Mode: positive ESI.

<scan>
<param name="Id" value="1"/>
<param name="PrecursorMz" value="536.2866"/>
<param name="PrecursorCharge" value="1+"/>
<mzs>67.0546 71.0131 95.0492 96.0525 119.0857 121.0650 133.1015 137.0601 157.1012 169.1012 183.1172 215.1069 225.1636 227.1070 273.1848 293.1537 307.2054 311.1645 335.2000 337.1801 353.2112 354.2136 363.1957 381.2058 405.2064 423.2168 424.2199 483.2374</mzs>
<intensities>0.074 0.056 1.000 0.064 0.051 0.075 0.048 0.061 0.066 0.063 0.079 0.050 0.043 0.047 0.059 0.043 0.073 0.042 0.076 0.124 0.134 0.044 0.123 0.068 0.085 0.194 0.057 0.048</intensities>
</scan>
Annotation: Likely formula C28H38O9 ([M+NH4]+, ion C28H42NO9+). This scan alone may not settle the call. Retention 236 s.
Peak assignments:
  67.0546: C5H7+
  71.0131: C3H3O2+
  95.0492: C6H7O+
  119.0857: C9H11+
  121.0650: C8H9O+
  133.1015: C10H13+
  137.0601: C8H9O2+
  157.1012: C12H13+
  169.1012: C13H13+
  183.1172: C14H15+
  215.1069: C14H15O2+
  225.1636: C17H21+
  227.1070: C15H15O2+
  273.1848: C18H25O2+
  293.1537: C20H21O2+
  307.2054: C22H27O+
  311.1645: C20H23O3+
  353.2112: C23H29O3+
  405.2064: C26H29O4+
  423.2168: C26H31O5+
  483.2374: C28H35O7+ loss of 2 H2O + NH3

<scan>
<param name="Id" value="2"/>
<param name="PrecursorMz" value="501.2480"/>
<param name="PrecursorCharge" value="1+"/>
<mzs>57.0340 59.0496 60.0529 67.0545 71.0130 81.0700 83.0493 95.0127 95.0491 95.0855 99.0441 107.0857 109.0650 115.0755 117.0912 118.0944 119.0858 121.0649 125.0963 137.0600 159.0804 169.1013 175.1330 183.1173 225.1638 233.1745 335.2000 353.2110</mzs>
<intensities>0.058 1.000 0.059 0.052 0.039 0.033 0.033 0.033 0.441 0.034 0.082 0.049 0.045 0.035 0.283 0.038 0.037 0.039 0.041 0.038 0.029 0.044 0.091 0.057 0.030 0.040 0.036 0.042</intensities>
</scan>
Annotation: Likely formula C28H36O8 ([M+H]+, ion C28H37O8+). This scan alone may not settle the call. Retention 236 s.
Peak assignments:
  57.0340: C3H5O+
  59.0496: C3H7O+
  67.0545: C5H7+
  95.0491: C6H7O+
  99.0441: C5H7O2+
  107.0857: C8H11+
  109.0650: C7H9O+
  117.0912: C6H13O2+
  125.0963: C8H13O+
  169.1013: C13H13+
  175.1330: C9H19O3+
  183.1173: C14H15+
  233.1745: C12H25O4+
  353.2110: C23H29O3+

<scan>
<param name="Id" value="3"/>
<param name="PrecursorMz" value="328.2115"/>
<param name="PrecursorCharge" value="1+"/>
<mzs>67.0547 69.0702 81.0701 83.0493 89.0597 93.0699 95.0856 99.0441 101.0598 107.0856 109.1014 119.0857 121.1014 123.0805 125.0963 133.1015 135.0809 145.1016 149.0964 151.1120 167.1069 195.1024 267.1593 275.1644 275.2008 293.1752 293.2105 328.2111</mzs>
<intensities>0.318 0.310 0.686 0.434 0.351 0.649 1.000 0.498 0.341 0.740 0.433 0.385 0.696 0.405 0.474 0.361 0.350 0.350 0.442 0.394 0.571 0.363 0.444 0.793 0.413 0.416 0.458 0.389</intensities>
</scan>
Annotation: Mass differences fit H2O + NH3 to 293.1752. Ranked ion formulas (unconfirmed): C17H30NO5+ (score 0.76, explains 91%). Assuming C17H30NO5+: main product ions: 293.1752 C17H25O4+, 275.1644 C17H23O3+, 267.1593 C15H23O4+, 195.1024 C11H15O3+, 167.1069 C10H15O2+, 151.1120 C10H15O+, 149.0964 C10H13O+, 145.1016 C11H13+, 135.0809 C9H11O+, 133.1015 C10H13+, 125.0963 C8H13O+, 123.0805 C8H11O+, 121.1014 C9H13+, 119.0857 C9H11+, 109.1014 C8H13+, 107.0856 C8H11+, 101.0598 C5H9O2+, 99.0441 C5H7O2+, 95.0856 C7H11+, 93.0699 C7H9+, 83.0493 C5H7O+, 81.0701 C6H9+, 69.0702 C5H9+, 67.0547 C5H7+. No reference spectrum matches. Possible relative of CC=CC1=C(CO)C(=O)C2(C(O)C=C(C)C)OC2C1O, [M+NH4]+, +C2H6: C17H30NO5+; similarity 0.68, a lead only. Retention 238 s.

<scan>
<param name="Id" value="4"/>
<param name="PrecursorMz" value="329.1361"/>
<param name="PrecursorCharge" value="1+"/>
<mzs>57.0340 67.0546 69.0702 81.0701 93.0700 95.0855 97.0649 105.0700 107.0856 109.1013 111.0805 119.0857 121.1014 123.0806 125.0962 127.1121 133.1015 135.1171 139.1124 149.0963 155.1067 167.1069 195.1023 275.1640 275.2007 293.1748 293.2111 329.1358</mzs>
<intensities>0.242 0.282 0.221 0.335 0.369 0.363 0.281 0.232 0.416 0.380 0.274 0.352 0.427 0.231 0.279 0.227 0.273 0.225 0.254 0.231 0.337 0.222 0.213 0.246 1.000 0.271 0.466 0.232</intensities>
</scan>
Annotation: Ion formula probably C17H22NaO5+. Retention 240 s.
Peak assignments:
  57.0340: C3H5O+
  67.0546: C5H7+
  69.0702: C5H9+
  81.0701: C6H9+
  93.0700: C7H9+
  95.0855: C7H11+
  97.0649: C6H9O+
  105.0700: C8H9+
  107.0856: C8H11+
  109.1013: C8H13+
  111.0805: C7H11O+
  119.0857: C9H11+
  121.1014: C9H13+
  123.0806: C8H11O+
  125.0962: C8H13O+
  127.1121: C8H15O+
  133.1015: C10H13+
  135.1171: C10H15+
  139.1124: C9H15O+
  149.0963: C10H13O+
  155.1067: C9H15O2+
  167.1069: C10H15O2+
  195.1023: C11H15O3+
  329.1358: precursor

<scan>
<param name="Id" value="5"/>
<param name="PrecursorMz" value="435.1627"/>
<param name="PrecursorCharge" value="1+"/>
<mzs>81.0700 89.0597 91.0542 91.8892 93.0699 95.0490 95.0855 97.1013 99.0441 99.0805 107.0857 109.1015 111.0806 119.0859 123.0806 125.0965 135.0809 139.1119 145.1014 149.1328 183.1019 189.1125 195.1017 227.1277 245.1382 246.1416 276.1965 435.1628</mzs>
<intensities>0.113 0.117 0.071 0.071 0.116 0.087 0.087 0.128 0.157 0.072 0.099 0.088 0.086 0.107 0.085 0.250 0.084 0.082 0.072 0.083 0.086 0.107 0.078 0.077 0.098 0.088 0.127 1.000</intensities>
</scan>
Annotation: Ion formula probably C20H28NaO9+. Retention 240 s.
Peak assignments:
  81.0700: C6H9+
  89.0597: C4H9O2+
  91.0542: C7H7+
  93.0699: C7H9+
  95.0490: C6H7O+
  95.0855: C7H11+
  97.1013: C7H13+
  99.0441: C5H7O2+
  99.0805: C6H11O+
  107.0857: C8H11+
  109.1015: C8H13+
  111.0806: C7H11O+
  119.0859: C9H11+
  123.0806: C8H11O+
  125.0965: C8H13O+
  135.0809: C9H11O+
  139.1119: C9H15O+
  145.1014: C11H13+
  149.1328: C11H17+
  183.1019: C10H15O3+
  189.1125: C9H17O4+
  195.1017: C11H15O3+
  227.1277: C12H19O4+
  245.1382: C12H21O5+
  435.1628: precursor

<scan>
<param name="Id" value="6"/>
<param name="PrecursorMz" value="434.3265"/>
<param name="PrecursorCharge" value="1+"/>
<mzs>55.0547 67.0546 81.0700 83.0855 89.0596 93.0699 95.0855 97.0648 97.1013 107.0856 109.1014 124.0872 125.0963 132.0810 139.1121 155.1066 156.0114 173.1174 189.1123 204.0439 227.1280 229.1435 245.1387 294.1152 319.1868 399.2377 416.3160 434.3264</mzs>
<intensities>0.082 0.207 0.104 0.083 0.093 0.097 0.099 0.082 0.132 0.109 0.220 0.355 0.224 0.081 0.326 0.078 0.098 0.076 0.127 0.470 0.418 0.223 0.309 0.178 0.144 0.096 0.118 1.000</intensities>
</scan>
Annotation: Ion formula probably C26H44NO4+. Retention 255 s.
Peak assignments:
  55.0547: C4H7+
  67.0546: C5H7+
  81.0700: C6H9+
  83.0855: C6H11+
  93.0699: C7H9+
  95.0855: C7H11+
  97.0648: C6H9O+
  97.1013: C7H13+
  107.0856: C8H11+
  109.1014: C8H13+
  125.0963: C8H13O+
  132.0810: C9H10N+
  139.1121: C9H15O+
  155.1066: C9H15O2+
  173.1174: C9H17O3+
  189.1123: C9H17O4+
  227.1280: C12H19O4+
  229.1435: C12H21O4+
  416.3160: C26H42NO3+ loss of H2O
  434.3264: precursor

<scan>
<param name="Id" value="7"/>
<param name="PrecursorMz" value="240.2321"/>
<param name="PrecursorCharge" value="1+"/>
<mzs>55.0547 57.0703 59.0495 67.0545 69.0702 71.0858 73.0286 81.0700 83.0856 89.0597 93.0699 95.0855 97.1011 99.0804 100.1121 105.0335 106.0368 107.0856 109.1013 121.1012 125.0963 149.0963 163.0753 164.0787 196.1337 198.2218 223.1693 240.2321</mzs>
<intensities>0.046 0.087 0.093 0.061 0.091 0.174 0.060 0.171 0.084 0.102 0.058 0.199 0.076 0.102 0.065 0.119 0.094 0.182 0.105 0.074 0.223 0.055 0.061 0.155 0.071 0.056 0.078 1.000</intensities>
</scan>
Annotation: Ion formula probably C15H30NO+. Retention 255 s.
Peak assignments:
  55.0547: C4H7+
  57.0703: C4H9+
  59.0495: C3H7O+
  67.0545: C5H7+
  69.0702: C5H9+
  71.0858: C5H11+
  81.0700: C6H9+
  83.0856: C6H11+
  93.0699: C7H9+
  95.0855: C7H11+
  97.1011: C7H13+
  99.0804: C6H11O+
  100.1121: C6H14N+
  107.0856: C8H11+
  109.1013: C8H13+
  121.1012: C9H13+
  125.0963: C8H13O+
  198.2218: C13H28N+ loss of C2H2O
  240.2321: precursor

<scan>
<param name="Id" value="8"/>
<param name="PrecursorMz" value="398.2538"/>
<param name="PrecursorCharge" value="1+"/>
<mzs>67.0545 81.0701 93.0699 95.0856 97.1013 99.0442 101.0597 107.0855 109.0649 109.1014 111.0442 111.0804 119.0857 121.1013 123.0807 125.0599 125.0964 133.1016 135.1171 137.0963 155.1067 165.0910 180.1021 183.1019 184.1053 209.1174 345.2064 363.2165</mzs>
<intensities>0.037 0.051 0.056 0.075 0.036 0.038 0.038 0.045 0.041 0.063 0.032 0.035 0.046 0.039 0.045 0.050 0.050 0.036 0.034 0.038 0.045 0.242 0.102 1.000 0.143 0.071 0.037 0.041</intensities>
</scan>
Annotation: Likely formula C21H32O6 ([M+NH4]+, ion C21H36NO6+). Retention 258 s.
Peak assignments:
  81.0701: C6H9+
  93.0699: C7H9+
  95.0856: C7H11+
  107.0855: C8H11+
  109.0649: C7H9O+
  109.1014: C8H13+
  119.0857: C9H11+
  123.0807: C8H11O+
  125.0599: C7H9O2+
  125.0964: C8H13O+
  155.1067: C9H15O2+
  165.0910: C10H13O2+
  180.1021: C10H14NO2+
  183.1019: C10H15O3+
  209.1174: C12H17O3+
  363.2165: C21H31O5+ loss of H2O + NH3

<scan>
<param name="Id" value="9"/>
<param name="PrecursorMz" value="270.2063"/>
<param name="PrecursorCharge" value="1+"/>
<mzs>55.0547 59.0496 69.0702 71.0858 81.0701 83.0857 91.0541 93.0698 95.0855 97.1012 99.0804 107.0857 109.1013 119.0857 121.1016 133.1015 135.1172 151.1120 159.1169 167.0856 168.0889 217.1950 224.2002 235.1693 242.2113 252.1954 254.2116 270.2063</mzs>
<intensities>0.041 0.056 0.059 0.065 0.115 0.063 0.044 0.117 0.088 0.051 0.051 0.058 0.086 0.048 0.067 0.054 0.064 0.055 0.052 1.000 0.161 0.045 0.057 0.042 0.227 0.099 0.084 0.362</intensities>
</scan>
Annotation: Ion formula C15H28NO3+; adduct and structure open. Much of the strong signal is not assigned to this ion. Retention 262 s.

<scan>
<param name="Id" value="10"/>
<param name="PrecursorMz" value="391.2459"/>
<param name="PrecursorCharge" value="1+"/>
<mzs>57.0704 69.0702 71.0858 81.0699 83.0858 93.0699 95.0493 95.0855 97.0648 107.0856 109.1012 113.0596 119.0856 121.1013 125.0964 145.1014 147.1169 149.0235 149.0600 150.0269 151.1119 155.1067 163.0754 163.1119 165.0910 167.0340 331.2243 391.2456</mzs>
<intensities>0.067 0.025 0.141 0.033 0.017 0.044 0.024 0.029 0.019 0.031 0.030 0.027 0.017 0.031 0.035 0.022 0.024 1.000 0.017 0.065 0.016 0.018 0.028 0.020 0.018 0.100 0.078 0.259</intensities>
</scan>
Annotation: Likely formula C21H36O5 ([M+Na]+, ion C21H36NaO5+). This scan alone may not settle the call. Retention 263 s.
Peak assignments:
  57.0704: C4H9+
  71.0858: C5H11+
  93.0699: C7H9+
  149.0235: C8H5O3+
  167.0340: C8H7O4+
  331.2243: C19H32NaO3+ loss of C2H4O2
  391.2456: precursor
Ranked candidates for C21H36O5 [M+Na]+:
  1,2r-diacetoxy-4r-hydroxy-n-heptadeca-16-yne, C#CCCCCCCCCCCCC(O)CC(COC(C)=O)OC(C)=O: 0.08
  [(2R,4R)-2-acetyloxy-1-hydroxyheptadec-16-yn-4-yl] acetate, C#CCCCCCCCCCCCC(CC(CO)OC(C)=O)OC(C)=O: 0.08
  1,4r-diacetoxy-2r-hydroxy-n-heptadec-16-yne, C#CCCCCCCCCCCCC(CC(O)COC(C)=O)OC(C)=O: 0.03
  other: 0.81

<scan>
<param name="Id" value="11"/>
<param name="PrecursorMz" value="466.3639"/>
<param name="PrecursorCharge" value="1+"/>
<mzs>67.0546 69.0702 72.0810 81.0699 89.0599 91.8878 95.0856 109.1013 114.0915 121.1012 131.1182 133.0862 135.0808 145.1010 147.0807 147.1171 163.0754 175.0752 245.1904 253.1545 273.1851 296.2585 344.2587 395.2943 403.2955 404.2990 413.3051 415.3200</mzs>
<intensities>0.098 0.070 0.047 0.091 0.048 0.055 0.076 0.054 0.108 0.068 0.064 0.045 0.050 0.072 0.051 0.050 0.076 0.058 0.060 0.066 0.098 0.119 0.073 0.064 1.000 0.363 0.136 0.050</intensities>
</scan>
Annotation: Small ions: 145.1010 C11H13+, 135.0808 C9H11O+, 131.1182 C6H15N2O+, 121.1012 C9H13+, 114.0915 C6H12NO+, 109.1013 C8H13+, 95.0856 C7H11+, 81.0699 C6H9+, 69.0702 C5H9+, 67.0546 C5H7+. No formula scored well. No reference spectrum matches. Retention 272 s.

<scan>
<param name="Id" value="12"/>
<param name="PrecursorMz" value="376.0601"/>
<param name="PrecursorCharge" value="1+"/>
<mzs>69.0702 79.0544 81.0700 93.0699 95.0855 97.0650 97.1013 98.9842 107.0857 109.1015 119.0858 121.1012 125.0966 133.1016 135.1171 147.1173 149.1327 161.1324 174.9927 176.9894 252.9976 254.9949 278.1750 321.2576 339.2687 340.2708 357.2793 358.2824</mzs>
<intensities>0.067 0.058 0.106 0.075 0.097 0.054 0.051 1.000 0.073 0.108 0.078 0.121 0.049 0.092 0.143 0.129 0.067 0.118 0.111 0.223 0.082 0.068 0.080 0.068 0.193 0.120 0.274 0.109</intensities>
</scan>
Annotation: Small ions: 161.1324 C12H17+, 149.1327 C11H17+, 147.1173 C11H15+, 135.1171 C10H15+, 133.1016 C10H13+, 121.1012 C9H13+, 119.0858 C9H11+, 109.1015 C8H13+, 107.0857 C8H11+, 97.1013 C7H13+, 97.0650 C6H9O+, 95.0855 C7H11+, 93.0699 C7H9+, 81.0700 C6H9+, 79.0544 C6H7+, 69.0702 C5H9+. No formula scored well. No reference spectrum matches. Retention 278 s.

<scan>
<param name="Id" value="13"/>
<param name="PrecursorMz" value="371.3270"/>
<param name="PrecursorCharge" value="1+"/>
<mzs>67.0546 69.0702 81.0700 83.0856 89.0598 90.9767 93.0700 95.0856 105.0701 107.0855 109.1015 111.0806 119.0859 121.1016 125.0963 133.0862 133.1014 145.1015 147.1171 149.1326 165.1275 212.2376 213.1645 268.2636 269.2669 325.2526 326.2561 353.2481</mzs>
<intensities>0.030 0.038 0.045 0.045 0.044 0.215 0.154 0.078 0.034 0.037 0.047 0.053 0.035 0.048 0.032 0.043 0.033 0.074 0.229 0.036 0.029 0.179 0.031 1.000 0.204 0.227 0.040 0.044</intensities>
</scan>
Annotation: Ion formula probably C21H43N2O3+. Retention 285 s.
Peak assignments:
  81.0700: C6H9+
  83.0856: C6H11+
  93.0700: C7H9+
  95.0856: C7H11+
  109.1015: C8H13+
  111.0806: C7H11O+
  121.1016: C9H13+
  145.1015: C11H13+
  147.1171: C11H15+
  212.2376: C14H30N+
  268.2636: C17H34NO+

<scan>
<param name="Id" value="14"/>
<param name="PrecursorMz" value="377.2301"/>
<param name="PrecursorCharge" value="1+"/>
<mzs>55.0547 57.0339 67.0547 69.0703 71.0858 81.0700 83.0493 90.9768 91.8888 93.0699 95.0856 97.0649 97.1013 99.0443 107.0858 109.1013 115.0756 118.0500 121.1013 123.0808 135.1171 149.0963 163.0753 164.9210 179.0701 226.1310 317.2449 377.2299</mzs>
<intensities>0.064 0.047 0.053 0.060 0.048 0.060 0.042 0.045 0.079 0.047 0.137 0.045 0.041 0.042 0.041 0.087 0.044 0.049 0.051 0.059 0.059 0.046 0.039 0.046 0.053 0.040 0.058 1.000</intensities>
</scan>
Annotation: Ion formula probably C20H34NaO5+. Retention 293 s.
Peak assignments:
  55.0547: C4H7+
  57.0339: C3H5O+
  67.0547: C5H7+
  69.0703: C5H9+
  71.0858: C5H11+
  81.0700: C6H9+
  83.0493: C5H7O+
  93.0699: C7H9+
  95.0856: C7H11+
  97.0649: C6H9O+
  97.1013: C7H13+
  99.0443: C5H7O2+
  107.0858: C8H11+
  109.1013: C8H13+
  115.0756: C6H11O2+
  121.1013: C9H13+
  123.0808: C8H11O+
  135.1171: C10H15+
  149.0963: C10H13O+
  163.0753: C10H11O2+
  179.0701: C10H11O3+
  377.2299: precursor

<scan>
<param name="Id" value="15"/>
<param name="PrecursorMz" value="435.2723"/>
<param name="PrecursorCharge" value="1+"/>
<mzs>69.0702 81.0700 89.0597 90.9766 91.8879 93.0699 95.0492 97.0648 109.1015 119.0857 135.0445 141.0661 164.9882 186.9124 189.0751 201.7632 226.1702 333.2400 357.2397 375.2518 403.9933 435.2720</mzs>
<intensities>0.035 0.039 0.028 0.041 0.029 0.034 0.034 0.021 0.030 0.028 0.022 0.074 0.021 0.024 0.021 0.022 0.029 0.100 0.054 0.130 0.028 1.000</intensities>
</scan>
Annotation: Ion formula probably C23H40NaO6+. Retention 295 s.
Peak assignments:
  69.0702: C5H9+
  81.0700: C6H9+
  93.0699: C7H9+
  95.0492: C6H7O+
  97.0648: C6H9O+
  109.1015: C8H13+
  119.0857: C9H11+
  135.0445: C8H7O2+
  189.0751: C8H13O5+
  333.2400: C19H34NaO3+
  357.2397: C21H34NaO3+ loss of C2H6O3
  375.2518: C21H36NaO4+ loss of C2H4O2
  435.2720: precursor

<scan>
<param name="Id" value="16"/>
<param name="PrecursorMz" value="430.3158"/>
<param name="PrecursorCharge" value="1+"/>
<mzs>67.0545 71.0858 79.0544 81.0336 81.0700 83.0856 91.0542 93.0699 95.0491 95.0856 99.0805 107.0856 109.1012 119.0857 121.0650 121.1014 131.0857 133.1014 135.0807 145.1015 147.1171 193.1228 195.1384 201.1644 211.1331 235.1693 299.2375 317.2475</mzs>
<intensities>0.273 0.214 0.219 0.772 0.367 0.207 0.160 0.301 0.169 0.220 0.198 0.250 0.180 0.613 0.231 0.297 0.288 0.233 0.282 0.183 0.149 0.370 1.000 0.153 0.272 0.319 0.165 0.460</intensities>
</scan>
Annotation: Ion formula probably C23H44NO6+. Retention 297 s.
Peak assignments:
  67.0545: C5H7+
  71.0858: C5H11+
  79.0544: C6H7+
  81.0336: C5H5O+
  81.0700: C6H9+
  83.0856: C6H11+
  91.0542: C7H7+
  93.0699: C7H9+
  95.0491: C6H7O+
  95.0856: C7H11+
  99.0805: C6H11O+
  107.0856: C8H11+
  109.1012: C8H13+
  119.0857: C9H11+
  121.0650: C8H9O+
  121.1014: C9H13+
  131.0857: C10H11+
  133.1014: C10H13+
  135.0807: C9H11O+
  145.1015: C11H13+
  147.1171: C11H15+
  193.1228: C12H17O2+
  195.1384: C12H19O2+
  201.1644: C15H21+
  211.1331: C12H19O3+
  235.1693: C15H23O2+
  299.2375: C21H31O+
  317.2475: C21H33O2+

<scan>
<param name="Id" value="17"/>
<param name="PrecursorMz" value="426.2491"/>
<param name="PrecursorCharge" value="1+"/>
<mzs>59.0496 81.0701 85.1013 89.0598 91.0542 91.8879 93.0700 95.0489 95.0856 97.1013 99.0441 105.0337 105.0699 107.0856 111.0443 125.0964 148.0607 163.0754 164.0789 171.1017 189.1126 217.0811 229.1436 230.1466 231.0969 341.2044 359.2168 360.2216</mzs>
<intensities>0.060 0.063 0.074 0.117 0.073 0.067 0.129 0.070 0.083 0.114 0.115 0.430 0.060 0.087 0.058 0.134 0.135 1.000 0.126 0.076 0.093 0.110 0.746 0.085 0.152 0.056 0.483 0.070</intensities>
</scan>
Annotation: Likely formula C22H32O7 ([M+NH4]+, ion C22H36NO7+). Retention 309 s.
Peak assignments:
  59.0496: C3H7O+
  81.0701: C6H9+
  85.1013: C6H13+
  89.0598: C4H9O2+
  91.0542: C7H7+
  93.0700: C7H9+
  95.0489: C6H7O+
  95.0856: C7H11+
  97.1013: C7H13+
  99.0441: C5H7O2+
  105.0337: C7H5O+
  105.0699: C8H9+
  107.0856: C8H11+
  111.0443: C6H7O2+
  125.0964: C8H13O+
  163.0754: C10H11O2+
  171.1017: C9H15O3+
  189.1126: C9H17O4+
  229.1436: C12H21O4+

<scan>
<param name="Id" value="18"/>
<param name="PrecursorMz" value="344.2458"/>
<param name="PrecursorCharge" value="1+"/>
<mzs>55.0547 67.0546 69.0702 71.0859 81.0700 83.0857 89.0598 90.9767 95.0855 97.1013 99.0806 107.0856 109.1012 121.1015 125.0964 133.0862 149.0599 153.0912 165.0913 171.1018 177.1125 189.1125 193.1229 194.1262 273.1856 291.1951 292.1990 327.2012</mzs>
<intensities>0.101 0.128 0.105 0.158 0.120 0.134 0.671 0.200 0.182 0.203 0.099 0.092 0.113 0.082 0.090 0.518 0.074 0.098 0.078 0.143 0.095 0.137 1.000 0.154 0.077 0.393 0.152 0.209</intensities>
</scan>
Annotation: Small ions: 133.0862 C6H13O3+, 125.0964 C8H13O+, 121.1015 C9H13+, 109.1012 C8H13+, 107.0856 C8H11+, 99.0806 C6H11O+, 97.1013 C7H13+, 95.0855 C7H11+, 89.0598 C4H9O2+, 83.0857 C6H11+, 81.0700 C6H9+, 71.0859 C5H11+, 69.0702 C5H9+, 67.0546 C5H7+, 55.0547 C4H7+. No formula scored well. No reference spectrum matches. Retention 309 s.

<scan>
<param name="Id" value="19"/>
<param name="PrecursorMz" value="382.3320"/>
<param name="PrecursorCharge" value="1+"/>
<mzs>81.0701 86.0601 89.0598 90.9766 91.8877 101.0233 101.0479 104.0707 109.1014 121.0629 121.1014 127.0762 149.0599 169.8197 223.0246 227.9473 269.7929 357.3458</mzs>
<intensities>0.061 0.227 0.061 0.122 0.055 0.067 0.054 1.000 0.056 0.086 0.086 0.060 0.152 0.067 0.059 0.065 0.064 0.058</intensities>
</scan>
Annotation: Likely formula C23H43NO3 ([M+H]+, ion C23H44NO3+). Retention 311 s.
Peak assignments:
  81.0701: C6H9+
  86.0601: C4H8NO+
  101.0233: C4H5O3+
  104.0707: C4H10NO2+
  109.1014: C8H13+
  121.1014: C9H13+
  127.0762: C7H11O2+
  149.0599: C9H9O2+

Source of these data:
Source: Homo sapiens
MS platform: Q Exactive
Study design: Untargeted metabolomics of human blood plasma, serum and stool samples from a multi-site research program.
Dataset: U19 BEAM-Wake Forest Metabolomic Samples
Keywords: Serum, Plasma, Fecal
